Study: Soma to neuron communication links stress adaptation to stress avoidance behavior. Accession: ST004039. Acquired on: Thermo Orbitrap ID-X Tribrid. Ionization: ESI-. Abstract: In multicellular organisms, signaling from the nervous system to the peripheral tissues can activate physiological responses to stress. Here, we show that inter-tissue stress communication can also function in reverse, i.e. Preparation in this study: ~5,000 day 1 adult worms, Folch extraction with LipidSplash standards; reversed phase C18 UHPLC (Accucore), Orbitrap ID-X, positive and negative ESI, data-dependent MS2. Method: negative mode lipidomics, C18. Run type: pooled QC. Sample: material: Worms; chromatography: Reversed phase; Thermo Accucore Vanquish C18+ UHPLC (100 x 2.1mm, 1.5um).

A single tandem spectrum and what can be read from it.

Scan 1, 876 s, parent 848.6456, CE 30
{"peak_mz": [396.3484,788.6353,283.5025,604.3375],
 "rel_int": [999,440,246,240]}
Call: Likely the lipid HexCer 38:0;O4 (C44H87NO10, [M+CH3COO]-).
Peak assignments: m/z 396.3484 C24H46NO3-
